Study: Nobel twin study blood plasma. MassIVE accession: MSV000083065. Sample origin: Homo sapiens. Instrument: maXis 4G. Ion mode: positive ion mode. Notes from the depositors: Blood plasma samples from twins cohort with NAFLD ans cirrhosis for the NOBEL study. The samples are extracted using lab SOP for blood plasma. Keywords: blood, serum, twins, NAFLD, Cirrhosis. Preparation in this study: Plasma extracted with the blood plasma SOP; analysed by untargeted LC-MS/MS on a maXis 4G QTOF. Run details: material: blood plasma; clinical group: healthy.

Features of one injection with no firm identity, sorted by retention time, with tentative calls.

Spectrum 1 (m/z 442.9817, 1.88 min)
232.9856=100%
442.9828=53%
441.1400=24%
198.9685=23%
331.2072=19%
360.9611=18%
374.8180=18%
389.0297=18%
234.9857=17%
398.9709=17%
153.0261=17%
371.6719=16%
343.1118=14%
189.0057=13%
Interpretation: Tentative formulas, best first: C10H13N4O10P2S+, score 0.09.

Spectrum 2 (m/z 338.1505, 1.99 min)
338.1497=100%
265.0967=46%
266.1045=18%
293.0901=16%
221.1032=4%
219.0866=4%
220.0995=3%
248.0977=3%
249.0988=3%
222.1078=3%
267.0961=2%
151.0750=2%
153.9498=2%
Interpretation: [M+H]+ of C19H19N3O3; a weak lead is Zolpidem carboxylic acid, Cc1ccc2nc(-c3ccc(C(=O)O)cc3)c(CC(=O)N(C)C)n2c1 or something close to it. A better scan would help confirm this. Estimated probability 0.66.
Peak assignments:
  m/z 265.0967 C16H13N2O2+ (C3H7NO lost)
  m/z 266.1045 C16H14N2O2+•
  m/z 338.1497 C19H20N3O3+ (precursor)
Structure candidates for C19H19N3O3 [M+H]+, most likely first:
  Zolpidem carboxylic acid, Cc1ccc2nc(-c3ccc(C(=O)O)cc3)c(CC(=O)N(C)C)n2c1 (0.23)
  Cc1ccc(-c2nc3ccc(C(=O)O)cn3c2CC(=O)N(C)C)cc1 (0.03)
  other (0.74)

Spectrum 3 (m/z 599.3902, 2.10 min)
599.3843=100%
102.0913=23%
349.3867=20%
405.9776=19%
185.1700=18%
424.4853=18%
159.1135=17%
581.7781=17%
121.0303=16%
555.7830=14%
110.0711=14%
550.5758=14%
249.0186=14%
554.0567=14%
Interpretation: By mass alone: 110.0711 C5H8N3+, 102.0913 C5H12NO+. Possible markers: 110.0711 (histidine immonium).

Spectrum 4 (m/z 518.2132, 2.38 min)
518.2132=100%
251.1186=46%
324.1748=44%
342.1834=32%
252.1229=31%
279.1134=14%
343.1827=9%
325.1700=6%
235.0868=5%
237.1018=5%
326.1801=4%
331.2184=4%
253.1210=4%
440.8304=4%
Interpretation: Tentative formulas, best first: C25H32N3O9+, score 0.20.

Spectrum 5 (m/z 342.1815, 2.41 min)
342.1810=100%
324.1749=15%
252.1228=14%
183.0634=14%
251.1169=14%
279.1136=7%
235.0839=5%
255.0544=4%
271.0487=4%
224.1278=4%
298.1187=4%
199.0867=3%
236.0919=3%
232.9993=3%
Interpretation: Best ion formula, uncertain: C19H24N3O3+. Another ion of the same compound would help confirm this.

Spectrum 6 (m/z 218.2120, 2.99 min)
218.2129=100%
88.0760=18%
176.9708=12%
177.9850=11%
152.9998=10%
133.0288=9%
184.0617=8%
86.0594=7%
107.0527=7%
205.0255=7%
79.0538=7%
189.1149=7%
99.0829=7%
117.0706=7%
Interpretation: By mass alone: 88.0760 C4H10NO+.

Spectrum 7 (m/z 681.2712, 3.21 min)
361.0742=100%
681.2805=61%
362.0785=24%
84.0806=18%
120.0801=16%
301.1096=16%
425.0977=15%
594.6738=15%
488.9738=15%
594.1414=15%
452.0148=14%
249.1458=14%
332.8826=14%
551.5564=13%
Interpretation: By mass alone: 120.0801 C8H10N+, 84.0806 C5H10N+. Possible markers: 120.0801 (phenylalanine immonium), 84.0806 (lysine or pipecolate immonium).

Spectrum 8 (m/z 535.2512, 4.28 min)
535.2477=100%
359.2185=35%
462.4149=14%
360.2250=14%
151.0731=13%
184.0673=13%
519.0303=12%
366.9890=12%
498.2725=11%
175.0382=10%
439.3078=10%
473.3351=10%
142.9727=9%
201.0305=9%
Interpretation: Best ion formula, uncertain: C26H40NaO10+.

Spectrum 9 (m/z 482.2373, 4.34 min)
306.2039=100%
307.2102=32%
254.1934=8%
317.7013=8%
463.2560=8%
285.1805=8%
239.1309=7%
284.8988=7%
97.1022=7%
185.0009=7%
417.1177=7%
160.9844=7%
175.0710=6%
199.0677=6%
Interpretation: Losses from the precursor: C6H8O6 to 306.2039.

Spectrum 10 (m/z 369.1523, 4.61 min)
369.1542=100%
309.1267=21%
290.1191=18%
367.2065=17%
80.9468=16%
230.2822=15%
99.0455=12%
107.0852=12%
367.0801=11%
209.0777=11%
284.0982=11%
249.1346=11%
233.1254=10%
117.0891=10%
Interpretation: By mass alone: 107.0852 C8H11+.

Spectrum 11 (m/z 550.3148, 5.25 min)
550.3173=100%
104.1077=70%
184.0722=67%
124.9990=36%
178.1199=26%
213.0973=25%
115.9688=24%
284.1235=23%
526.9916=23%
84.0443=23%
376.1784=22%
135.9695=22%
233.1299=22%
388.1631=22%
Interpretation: By mass alone: 84.0443 C4H6NO+. Possible markers: 84.0443 (glutamate or glutamine fragment).

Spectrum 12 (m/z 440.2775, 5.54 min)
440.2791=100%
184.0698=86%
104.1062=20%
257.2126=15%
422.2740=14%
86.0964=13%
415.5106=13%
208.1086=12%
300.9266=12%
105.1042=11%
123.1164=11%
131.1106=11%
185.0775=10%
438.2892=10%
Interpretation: Best ion formula, uncertain: C20H43NO7P+.

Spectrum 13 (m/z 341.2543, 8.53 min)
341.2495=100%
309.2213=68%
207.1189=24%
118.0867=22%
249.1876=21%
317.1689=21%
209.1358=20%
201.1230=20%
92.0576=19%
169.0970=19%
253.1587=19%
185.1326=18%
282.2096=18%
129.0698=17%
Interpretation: By mass alone: 169.0970 C8H13N2O2+, 129.0698 C10H9+, 118.0867 C5H12NO2+.

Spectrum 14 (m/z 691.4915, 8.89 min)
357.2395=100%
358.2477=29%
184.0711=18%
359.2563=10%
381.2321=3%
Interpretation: Best ion formula, uncertain: C42H68NaO6+. Estimated probability 0.59.
Peak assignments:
  m/z 357.2395 C21H34NaO3+
  m/z 358.2477 C21H35NaO3+•

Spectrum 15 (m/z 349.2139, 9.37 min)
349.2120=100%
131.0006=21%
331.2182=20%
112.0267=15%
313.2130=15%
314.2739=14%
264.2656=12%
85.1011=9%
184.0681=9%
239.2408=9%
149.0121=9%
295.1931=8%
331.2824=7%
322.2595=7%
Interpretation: By mass alone: 85.1011 C6H13+.

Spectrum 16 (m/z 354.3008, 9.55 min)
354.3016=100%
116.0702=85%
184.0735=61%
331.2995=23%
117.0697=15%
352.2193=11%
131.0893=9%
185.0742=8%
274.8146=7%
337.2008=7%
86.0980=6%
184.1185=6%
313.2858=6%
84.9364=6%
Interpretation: By mass alone: 117.0697 C9H9+, 116.0702 C5H10NO2+.

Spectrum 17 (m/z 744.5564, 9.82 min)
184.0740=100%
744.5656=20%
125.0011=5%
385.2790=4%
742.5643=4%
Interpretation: Composition C41H79NO8P+; not identified further. Class: Glycerophospholipids. A better scan would help confirm this. Estimated probability 0.95.
Peak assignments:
  m/z 184.0740 C5H15NO4P+

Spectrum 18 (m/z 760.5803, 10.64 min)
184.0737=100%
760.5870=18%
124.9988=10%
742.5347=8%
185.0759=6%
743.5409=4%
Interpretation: Probably PC 34:2, C42H80NO8P, as [M+H]+. The selected precursor is its M+2 isotope peak. Estimated probability 0.73.

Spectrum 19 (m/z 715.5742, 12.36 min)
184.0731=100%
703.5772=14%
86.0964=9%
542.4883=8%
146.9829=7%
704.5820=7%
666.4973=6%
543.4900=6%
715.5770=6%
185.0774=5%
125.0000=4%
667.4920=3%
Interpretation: Probably SM 35:2;O2, C40H79N2O6P, as [M+H]+. Estimated probability 0.81.
Peak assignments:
  m/z 86.0964 C5H12N+
  m/z 125.0000 C2H6O4P+
  m/z 184.0731 C5H15NO4P+
  m/z 543.4900 C33H68O3P+ (C7H12N2O3 lost)
  m/z 715.5770 C40H80N2O6P+ (precursor)

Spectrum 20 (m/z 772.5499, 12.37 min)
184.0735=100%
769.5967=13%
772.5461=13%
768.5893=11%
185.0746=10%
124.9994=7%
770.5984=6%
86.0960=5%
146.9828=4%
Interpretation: Probably PC 34:3;O, C42H78NO9P, as [M+H]+. Estimated probability 0.83.
Peak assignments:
  m/z 86.0960 C5H12N+
  m/z 124.9994 C2H6O4P+
  m/z 184.0735 C5H15NO4P+
  m/z 772.5461 C42H79NO9P+ (precursor)

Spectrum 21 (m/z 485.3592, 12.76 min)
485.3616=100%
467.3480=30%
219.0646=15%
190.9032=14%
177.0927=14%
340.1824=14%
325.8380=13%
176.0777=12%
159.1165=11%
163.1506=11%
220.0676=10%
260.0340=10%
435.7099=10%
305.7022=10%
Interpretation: Losses from the precursor: H2O to 467.3480. By mass alone: 159.1165 C12H15+.

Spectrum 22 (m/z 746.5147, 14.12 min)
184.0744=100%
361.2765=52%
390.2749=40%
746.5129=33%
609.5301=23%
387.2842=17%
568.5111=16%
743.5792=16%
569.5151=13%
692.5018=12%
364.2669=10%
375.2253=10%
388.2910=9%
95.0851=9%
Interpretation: Best ion formula, uncertain: C43H73NO7P+. A better scan would help confirm this. Estimated probability 0.72.
Peak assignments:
  m/z 95.0851 C7H11+
  m/z 184.0744 C12H10NO+
  m/z 361.2765 C26H35N+•
  m/z 390.2749 C20H41NO4P+
  m/z 692.5018 C40H71NO6P+ (C3H2O lost)
  m/z 746.5129 C43H73NO7P+ (precursor)

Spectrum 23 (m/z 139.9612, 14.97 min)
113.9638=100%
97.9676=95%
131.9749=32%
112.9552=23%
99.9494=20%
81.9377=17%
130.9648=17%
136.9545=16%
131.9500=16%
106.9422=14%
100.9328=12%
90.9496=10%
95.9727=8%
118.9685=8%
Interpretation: Likely inorganic or metal-containing ion. Estimated probability 0.65.

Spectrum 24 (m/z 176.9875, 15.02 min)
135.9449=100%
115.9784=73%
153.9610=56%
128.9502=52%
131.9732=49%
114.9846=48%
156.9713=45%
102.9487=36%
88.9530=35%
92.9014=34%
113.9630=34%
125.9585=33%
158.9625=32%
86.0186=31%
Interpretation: Likely inorganic or metal-containing ion. Estimated probability 0.65.
